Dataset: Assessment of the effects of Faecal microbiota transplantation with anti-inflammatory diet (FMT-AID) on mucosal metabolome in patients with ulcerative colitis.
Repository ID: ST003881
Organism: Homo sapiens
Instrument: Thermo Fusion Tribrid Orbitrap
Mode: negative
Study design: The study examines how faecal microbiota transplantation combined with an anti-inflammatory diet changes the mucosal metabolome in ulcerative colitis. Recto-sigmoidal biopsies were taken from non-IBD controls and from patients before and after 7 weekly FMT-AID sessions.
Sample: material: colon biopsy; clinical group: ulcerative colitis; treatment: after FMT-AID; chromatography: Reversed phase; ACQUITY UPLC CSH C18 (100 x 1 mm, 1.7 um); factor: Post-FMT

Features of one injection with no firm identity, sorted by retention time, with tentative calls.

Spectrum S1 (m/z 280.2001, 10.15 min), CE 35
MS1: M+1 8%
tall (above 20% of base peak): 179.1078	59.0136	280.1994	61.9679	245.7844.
Tentatively the lipid FA 17:3;O (C17H28O3, [M-H]-). The selected precursor is its M+1 isotope peak.

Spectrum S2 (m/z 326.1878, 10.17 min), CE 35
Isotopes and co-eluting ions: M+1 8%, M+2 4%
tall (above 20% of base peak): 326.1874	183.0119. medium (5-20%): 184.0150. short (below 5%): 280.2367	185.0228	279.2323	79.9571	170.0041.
Ion C18H29O3S-, likely [M-H]- of C18H30O3S; structure open. Likely class: Benzene and substituted derivatives. The selected precursor is its M+1 isotope peak.

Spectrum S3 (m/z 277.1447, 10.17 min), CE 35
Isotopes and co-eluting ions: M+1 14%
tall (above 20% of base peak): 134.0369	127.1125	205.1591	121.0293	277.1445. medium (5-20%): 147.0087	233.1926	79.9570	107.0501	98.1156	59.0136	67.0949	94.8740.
Ion C16H21O4-, likely [M-H]- of C16H22O4; structure open. Likely class: Benzene and substituted derivatives.
Possible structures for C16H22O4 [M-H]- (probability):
  MEHP, CCCCC(CC)COC(=O)c1ccccc1C(=O)O, p=0.30
  Octyl hydrogen phthalate, CCCCCCCCOC(=O)c1ccccc1C(=O)O, p=0.11
  none of these, p=0.59
Fragment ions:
  59.0136 = C2H3O2-
  107.0501 = C7H7O-
  121.0293 = C7H5O2-
  127.1125 = C8H15O-
  134.0369 = C8H6O2-•
  205.1591 = C14H21O- loss of C2O3
  277.1445 = precursor

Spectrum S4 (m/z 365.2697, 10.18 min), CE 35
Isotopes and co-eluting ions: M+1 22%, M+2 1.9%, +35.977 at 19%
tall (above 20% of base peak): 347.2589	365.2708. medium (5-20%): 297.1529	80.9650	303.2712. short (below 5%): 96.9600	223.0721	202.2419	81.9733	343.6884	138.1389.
Ion formula probably C22H37O4-.
Possible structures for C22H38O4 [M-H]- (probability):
  CCCCC(C)(C)C=CCC1C(O)CC(=O)C1CCCCCCC(=O)O, p=0.11
  none of these, p=0.89
Fragment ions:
  347.2589 = C22H35O3- loss of H2O
  365.2708 = precursor

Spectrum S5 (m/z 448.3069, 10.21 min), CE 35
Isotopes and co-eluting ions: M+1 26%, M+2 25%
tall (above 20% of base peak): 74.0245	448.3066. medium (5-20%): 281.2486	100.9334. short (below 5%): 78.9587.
[M-H]- of C26H43NO5; probably Glycoursodeoxycholic acid, CC(CCC(=O)NCC(=O)O)C1CCC2C3C(O)CC4CC(O)CCC4(C)C3CCC12C or a near isomer. Likely class: Steroids and steroid derivatives. A better scan would help confirm this.
Possible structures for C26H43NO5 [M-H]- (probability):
  glycodeoxycholic acid, CC(CCC(=O)NCC(=O)O)C1CCC2C3CCC4CC(O)CCC4(C)C3CC(O)C12C, p=0.30
  Glycoursodeoxycholic acid, CC(CCC(=O)NCC(=O)O)C1CCC2C3C(O)CC4CC(O)CCC4(C)C3CCC12C, p=0.13
  Glycohyodeoxycholic acid, CC(CCC(=O)NCC(=O)O)C1CCC2C3CC(O)C4CC(O)CCC4(C)C3CCC12C, p=0.06
  none of these, p=0.51
Fragment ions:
  74.0245 = C2H4NO2-
  281.2486 = C18H33O2-
  448.3066 = precursor

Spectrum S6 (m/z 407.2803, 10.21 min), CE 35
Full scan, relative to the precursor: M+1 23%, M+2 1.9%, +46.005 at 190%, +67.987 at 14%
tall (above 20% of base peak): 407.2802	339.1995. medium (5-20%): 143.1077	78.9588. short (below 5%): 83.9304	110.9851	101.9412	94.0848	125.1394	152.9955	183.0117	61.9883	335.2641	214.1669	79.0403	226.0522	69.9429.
Composition C24H39O5-; not identified further. A better scan would help confirm this.

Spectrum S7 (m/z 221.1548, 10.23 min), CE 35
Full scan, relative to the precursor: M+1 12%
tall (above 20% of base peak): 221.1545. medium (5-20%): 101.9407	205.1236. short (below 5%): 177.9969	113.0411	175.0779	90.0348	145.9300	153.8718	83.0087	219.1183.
Ion C14H21O2-, likely [M-H]- of C14H22O2; structure open.

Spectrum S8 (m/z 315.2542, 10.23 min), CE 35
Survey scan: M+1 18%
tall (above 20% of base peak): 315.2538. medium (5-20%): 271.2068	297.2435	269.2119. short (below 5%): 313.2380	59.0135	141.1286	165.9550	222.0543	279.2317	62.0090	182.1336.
Composition C18H35O4-; not identified further. Likely class: Fatty Acyls. Possibly formed in the source.
Fragment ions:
  59.0135 = C2H3O2-
  141.1286 = C9H17O-
  269.2119 = C16H29O3- loss of C2H6O
  279.2317 = C18H31O2- loss of 2 H2O
  297.2435 = C18H33O3- loss of H2O
  315.2538 = precursor

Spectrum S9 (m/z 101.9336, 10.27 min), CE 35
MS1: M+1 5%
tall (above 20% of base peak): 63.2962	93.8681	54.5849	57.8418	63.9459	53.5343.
Reads as inorganic or metal-containing ion. A better scan would help confirm this.

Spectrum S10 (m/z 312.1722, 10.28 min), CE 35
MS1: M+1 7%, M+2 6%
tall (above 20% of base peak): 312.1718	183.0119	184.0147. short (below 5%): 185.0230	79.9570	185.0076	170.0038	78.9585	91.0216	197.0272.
Ion C17H27O3S-, likely [M-H]- of C17H28O3S; structure open. Likely class: Benzene and substituted derivatives. The selected precursor is its M+1 isotope peak.

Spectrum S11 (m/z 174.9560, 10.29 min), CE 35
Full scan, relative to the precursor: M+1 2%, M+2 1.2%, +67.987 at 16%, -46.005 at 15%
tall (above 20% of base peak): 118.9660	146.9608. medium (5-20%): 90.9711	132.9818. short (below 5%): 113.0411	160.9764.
Probably not a sample metabolite as such: calcium adduct ion, CaC3H3O6-.

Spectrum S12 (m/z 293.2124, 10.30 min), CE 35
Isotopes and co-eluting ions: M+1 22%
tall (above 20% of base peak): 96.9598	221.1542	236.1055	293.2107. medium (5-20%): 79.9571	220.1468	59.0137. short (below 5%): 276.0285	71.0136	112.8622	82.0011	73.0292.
Composition C18H29O3-; not identified further. A better scan would help confirm this. Some main peaks are unassigned, so the spectrum may be mixed.

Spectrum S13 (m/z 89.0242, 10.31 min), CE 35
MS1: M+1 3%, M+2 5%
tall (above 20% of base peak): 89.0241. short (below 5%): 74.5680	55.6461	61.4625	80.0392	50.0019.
Ion formula probably C3H5O3-. A better scan would help confirm this.

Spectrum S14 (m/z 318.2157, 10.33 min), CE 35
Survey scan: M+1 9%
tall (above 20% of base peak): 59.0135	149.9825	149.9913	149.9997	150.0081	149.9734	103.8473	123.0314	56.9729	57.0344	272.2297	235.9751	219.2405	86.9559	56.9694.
Ion formula probably C20H29O3-. The selected precursor is its M+1 isotope peak.

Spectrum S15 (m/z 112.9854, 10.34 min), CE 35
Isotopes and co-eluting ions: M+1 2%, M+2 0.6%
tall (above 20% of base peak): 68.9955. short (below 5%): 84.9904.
Likely Trifluoroacetic acid, O=C(O)C(F)(F)F (C2HF3O2, [M-H]-).
Possible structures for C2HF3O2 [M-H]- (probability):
  Trifluoroacetic acid, O=C(O)C(F)(F)F, p=0.81
  none of these, p=0.19
Fragment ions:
  68.9955 = CF3- loss of CO2
  84.9904 = CF3O- loss of CO

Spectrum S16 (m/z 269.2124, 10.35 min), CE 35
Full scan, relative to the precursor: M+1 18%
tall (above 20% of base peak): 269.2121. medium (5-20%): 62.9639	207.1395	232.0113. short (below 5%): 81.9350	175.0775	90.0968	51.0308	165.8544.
Ion formula probably C16H29O3-. A better scan would help confirm this.

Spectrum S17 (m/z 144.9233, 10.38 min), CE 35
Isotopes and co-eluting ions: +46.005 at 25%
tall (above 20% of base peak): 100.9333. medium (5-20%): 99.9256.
Reads as inorganic or metal-containing ion.

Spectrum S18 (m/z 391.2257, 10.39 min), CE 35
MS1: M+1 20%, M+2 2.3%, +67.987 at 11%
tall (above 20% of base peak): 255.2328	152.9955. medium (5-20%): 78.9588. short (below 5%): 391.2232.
Tentatively CPA(16:0/0:0), CCCCCCCCCCCCCCCC(=O)OCC1COP(=O)(O)O1 or a related isomer (C19H37O6P, [M-H]-). Likely class: Glycerophospholipids.
Possible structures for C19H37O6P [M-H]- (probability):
  CPA(16:0/0:0), CCCCCCCCCCCCCCCC(=O)OCC1COP(=O)(O)O1, p=0.62
  none of these, p=0.38
Fragment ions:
  78.9588 = O3P-
  152.9955 = C3H6O5P-
  255.2328 = C16H31O2-
  391.2232 = precursor

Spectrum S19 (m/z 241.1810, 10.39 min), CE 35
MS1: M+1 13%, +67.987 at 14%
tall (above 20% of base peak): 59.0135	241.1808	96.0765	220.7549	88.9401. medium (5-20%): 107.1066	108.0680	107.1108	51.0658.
Ion formula probably C14H25O3-.

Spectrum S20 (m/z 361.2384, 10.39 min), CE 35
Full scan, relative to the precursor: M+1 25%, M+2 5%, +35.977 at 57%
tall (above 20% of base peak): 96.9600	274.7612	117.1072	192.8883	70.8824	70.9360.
Ion formula probably C22H33O4-. Some main peaks are unassigned, so the spectrum may be mixed.

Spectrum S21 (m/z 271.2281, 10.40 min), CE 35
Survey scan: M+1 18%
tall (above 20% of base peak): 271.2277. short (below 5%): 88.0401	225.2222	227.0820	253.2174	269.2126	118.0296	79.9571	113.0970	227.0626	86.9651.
Composition C16H31O3-; not identified further.

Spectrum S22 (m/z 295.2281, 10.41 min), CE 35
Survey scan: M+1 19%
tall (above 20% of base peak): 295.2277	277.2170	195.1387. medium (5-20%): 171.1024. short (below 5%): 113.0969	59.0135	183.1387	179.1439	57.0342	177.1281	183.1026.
Tentatively the lipid FA 18:2;O (C18H32O3, [M-H]-).
Fragment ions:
  59.0135 = C2H3O2-
  113.0969 = C7H13O-
  171.1024 = C9H15O3-
  179.1439 = C12H19O-
  183.1387 = C11H19O2-
  195.1387 = C12H19O2-
  277.2170 = C18H29O2- loss of H2O
  295.2277 = precursor

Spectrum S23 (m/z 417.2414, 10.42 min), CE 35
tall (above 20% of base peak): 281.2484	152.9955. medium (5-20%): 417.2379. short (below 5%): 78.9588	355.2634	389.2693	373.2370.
Tentatively CPA(18:1(9Z)/0:0), CCCCCCCCC=CCCCCCCCC(=O)OCC1COP(=O)(O)O1 or a related isomer (C21H39O6P, [M-H]-). Likely class: Glycerophospholipids. The spectrum may be mixed.
Possible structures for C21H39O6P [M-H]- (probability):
  CPA(18:1(9Z)/0:0), CCCCCCCCC=CCCCCCCCC(=O)OCC1COP(=O)(O)O1, p=0.65
  none of these, p=0.35
Fragment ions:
  78.9588 = O3P-
  152.9955 = C3H6O5P-
  281.2484 = C18H33O2-
  417.2379 = precursor

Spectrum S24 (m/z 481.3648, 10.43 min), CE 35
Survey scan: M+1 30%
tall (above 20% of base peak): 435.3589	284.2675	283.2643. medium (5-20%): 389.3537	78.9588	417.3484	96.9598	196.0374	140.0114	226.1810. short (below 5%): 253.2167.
Ion formula probably C27H49N2O5-.
Fragment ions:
  226.1810 = C13H24NO2-
  283.2643 = C18H35O2-
  389.3537 = C25H45N2O- loss of C2H4O4
  417.3484 = C26H45N2O2- loss of CH2O2 + H2O
  435.3589 = C26H47N2O3- loss of CH2O2

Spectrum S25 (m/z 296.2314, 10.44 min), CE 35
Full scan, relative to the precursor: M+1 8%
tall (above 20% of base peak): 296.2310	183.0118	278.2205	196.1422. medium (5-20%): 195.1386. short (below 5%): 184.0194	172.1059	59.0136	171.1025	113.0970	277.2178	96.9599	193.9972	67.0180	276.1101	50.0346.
Composition C18H31O3-; not identified further. The selected precursor is its M+1 isotope peak.
